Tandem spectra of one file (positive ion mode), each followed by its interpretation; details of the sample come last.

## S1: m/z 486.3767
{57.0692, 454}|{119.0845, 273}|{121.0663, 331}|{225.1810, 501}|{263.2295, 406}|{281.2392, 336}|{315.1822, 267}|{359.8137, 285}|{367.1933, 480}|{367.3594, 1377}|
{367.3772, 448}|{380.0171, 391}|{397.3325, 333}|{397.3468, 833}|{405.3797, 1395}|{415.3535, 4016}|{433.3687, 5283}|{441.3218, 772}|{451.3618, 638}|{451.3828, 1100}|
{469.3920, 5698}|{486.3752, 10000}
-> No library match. No formula scored well. Mass differences fit C2H7N to 441.3218. Low-mass fragments fit 57.0692 C4H9+. Elutes at 1.7 min.

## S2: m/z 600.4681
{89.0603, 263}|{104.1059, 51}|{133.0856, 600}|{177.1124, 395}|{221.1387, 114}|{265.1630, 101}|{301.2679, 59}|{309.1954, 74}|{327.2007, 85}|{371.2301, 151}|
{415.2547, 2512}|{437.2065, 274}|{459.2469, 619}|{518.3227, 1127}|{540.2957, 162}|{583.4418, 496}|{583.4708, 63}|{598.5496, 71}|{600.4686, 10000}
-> [M+NH4]+ of C30H62O10; a weak lead is Polidocanol, CCCCCCCCCCCCOCCOCCOCCOCCOCCOCCOCCOCCOCCO or something close to it. Class: Organooxygen compounds. Elutes at 1.7 min.
Structure candidates for C30H62O10 [M+NH4]+, most likely first: Polidocanol, CCCCCCCCCCCCOCCOCCOCCOCCOCCOCCOCCOCCOCCO, p=0.66; CCCCCCCCCCC(C)OCCOCCOCCOCCOCCOCCOCCOCCOCCO (in silico), p=0.03; not listed, p=0.31

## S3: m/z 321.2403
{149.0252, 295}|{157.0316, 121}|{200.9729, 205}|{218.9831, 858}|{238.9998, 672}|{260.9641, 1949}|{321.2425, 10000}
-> Best ion formula, uncertain: C18H34NaO3+. This ion alone may not settle the call. Elutes at 1.1 min.

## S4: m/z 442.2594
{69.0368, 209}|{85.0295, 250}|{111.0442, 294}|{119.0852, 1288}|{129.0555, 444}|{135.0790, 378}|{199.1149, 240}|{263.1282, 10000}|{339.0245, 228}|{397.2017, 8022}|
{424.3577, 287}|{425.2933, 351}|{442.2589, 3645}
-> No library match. Formula candidates: C26H36NO5+ (score 0.53, explains 58%). Mass differences fit C2H7N to 397.2017. Low-mass fragments fit 119.0852 C9H11+. Elutes at 1.2 min.

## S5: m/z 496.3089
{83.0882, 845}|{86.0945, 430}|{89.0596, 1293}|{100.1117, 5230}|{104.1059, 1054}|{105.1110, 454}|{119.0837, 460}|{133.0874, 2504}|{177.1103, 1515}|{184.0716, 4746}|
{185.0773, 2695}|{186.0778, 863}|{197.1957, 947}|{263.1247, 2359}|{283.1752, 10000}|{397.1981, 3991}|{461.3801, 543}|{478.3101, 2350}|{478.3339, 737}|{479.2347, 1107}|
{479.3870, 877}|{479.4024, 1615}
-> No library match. No formula scored well. Low-mass fragments fit 100.1117 C6H14N+, 89.0596 C4H9O2+. Elutes at 1.3 min.

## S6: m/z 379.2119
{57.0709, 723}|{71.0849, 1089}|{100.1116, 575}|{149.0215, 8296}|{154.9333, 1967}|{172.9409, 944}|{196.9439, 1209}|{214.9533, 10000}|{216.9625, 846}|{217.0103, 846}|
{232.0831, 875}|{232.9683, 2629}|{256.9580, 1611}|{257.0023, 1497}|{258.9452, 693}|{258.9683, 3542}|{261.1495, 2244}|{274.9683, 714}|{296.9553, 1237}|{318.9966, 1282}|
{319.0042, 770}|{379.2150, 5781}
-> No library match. No formula scored well. Low-mass fragments fit 100.1116 C6H14N+, 71.0849 C5H11+, 57.0709 C4H9+. Elutes at 1.3 min.

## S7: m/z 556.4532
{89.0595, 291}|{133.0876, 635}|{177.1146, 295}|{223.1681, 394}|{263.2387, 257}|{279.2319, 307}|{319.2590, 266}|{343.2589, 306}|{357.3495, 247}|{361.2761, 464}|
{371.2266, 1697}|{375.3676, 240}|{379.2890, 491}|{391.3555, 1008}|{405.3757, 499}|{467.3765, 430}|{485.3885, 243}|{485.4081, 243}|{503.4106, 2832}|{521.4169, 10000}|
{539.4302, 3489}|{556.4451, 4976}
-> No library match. No formula scored well. Mass differences fit NH3 to 539.4302, H2O + NH3 to 521.4169. Elutes at 1.6 min.

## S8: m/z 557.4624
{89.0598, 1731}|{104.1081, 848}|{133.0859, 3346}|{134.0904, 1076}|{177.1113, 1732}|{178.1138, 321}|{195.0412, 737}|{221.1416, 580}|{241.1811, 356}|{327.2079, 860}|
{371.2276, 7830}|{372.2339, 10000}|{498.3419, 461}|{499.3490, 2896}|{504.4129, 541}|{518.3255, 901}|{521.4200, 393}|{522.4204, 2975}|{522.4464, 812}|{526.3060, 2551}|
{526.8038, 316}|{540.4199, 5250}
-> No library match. No formula scored well. Low-mass fragments fit 104.1081 C5H14NO+, 89.0598 C4H9O2+. Possible markers: 89.0598 (polyethylene glycol unit). Elutes at 1.8 min.

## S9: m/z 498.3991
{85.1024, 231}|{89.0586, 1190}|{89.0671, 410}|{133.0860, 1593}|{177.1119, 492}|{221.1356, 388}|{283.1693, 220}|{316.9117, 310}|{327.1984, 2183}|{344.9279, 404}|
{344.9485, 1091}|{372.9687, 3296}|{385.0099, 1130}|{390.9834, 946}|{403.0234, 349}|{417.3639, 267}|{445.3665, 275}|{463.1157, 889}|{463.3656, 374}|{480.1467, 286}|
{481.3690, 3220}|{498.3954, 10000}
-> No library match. No formula scored well. Mass differences fit H2O + NH3 to 463.3656. Low-mass fragments fit 85.1024 C6H13+. Elutes at 1.5 min.

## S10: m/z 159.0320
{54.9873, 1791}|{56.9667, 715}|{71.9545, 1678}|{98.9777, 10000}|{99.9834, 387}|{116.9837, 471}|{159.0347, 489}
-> Reads as inorganic or metal-containing ion. Elutes at 1.4 min.

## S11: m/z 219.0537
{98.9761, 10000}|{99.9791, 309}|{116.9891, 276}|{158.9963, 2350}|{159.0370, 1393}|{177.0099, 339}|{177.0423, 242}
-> Reads as metal adduct ion. Elutes at 1.7 min.

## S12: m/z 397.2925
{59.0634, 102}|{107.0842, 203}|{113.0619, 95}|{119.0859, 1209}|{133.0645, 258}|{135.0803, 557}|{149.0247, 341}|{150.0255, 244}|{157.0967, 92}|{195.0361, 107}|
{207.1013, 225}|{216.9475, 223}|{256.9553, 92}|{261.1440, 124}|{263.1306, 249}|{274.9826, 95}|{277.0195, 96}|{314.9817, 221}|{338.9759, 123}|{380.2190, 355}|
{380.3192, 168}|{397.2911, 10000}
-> Ion formula C21H42NaO5+; adduct and structure open. This ion alone may not settle the call. Elutes at 1.4 min.

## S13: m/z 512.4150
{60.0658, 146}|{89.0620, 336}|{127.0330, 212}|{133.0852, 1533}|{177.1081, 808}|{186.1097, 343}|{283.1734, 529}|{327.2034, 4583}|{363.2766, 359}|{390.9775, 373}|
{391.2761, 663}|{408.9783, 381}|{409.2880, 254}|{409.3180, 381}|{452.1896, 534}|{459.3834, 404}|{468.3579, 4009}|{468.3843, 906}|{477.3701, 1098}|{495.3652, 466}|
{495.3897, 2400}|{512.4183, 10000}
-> [M+NH4]+ of C26H54O8; a weak lead is Dodecylheptaglycol, CCCCCCCCCCCCOCCOCCOCCOCCOCCOCCOCCO or something close to it. Elutes at 1.1 min.

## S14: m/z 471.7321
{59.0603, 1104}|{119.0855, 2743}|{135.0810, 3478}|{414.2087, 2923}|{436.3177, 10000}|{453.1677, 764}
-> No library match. No formula scored well. Low-mass fragments fit 119.0855 C9H11+, 59.0603 C2H7N2+. Elutes at 0.7 min.

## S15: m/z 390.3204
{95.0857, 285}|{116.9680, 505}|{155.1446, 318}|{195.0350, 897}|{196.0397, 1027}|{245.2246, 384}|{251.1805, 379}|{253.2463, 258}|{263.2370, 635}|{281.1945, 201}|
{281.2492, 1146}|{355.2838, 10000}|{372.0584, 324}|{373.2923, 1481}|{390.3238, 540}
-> C21H44NO5+; most likely C21H40O5 as [M+NH4]+. No structure assigned. Elutes at 1.6 min.

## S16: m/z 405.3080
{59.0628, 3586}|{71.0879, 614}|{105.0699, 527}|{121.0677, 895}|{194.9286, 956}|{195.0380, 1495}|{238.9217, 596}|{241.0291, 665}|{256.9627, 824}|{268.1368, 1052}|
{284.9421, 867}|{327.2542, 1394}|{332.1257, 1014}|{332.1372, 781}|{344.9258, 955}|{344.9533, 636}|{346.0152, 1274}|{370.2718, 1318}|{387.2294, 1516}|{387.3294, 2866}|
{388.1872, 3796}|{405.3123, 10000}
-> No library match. No formula scored well. Mass differences fit H2O + NH3 to 370.2718. Low-mass fragments fit 105.0699 C8H9+. Elutes at 0.9 min.

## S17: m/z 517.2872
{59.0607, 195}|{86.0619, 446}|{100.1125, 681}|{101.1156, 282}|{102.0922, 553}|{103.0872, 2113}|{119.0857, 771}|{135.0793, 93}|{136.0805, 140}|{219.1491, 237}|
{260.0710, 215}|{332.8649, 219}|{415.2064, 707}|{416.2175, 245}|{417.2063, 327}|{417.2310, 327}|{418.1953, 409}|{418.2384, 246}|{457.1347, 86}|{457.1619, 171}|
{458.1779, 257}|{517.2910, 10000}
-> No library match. No formula scored well. Low-mass fragments fit 119.0857 C9H11+, 103.0872 C4H11N2O+, 100.1125 C6H14N+. Elutes at 0.7 min.

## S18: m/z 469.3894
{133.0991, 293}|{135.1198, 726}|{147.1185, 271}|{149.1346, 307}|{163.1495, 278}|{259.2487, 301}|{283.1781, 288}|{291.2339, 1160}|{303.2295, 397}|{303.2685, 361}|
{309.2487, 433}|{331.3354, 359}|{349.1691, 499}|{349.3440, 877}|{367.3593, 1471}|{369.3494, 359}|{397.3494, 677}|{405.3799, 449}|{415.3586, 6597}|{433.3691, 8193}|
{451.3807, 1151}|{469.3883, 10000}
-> C28H53O5+; most likely C28H52O5 as [M+H]+. No structure assigned. Elutes at 1.6 min.

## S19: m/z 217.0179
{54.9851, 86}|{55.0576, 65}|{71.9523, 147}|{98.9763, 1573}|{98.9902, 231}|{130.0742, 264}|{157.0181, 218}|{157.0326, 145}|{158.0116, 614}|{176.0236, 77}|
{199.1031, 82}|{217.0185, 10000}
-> Reads as iron adduct ion (FeC10H11NO+). Elutes at 1.6 min.

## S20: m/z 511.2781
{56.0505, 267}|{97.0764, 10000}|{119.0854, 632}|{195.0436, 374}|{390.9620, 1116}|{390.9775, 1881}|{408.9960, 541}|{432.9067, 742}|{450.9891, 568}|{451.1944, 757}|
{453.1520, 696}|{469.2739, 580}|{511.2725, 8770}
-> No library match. No formula scored well. Low-mass fragments fit 119.0854 C9H11+, 97.0764 C5H9N2+. Elutes at 0.7 min.

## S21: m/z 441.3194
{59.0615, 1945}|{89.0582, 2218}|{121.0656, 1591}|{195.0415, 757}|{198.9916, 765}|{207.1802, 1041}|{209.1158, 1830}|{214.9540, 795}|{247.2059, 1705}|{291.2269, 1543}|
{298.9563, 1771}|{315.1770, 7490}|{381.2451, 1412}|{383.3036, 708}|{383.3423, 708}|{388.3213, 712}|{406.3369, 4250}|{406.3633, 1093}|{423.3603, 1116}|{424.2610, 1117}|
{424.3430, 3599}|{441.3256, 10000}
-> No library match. No formula scored well. Low-mass fragments fit 121.0656 C8H9O+, 59.0615 C2H7N2+. Elutes at 1.7 min.

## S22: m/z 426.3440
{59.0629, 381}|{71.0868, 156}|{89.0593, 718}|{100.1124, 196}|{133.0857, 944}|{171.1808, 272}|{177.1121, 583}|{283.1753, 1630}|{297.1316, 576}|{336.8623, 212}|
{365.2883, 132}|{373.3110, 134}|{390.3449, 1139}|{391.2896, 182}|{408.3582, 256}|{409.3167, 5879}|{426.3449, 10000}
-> Tentatively CCCCCCCCCOCCOCCOCCOCCOCCOCCO (C21H44O7, [M+NH4]+). Class: Organooxygen compounds. Elutes at 1.0 min.
Structure candidates for C21H44O7 [M+NH4]+, most likely first: CCCCCCCCCOCCOCCOCCOCCOCCOCCO, p=0.51; not listed, p=0.49

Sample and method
Organism or sample type: Homo sapiens
Method: positive mode QTOF
Clinical group: healthy control
Material: fasted plasma
Dataset: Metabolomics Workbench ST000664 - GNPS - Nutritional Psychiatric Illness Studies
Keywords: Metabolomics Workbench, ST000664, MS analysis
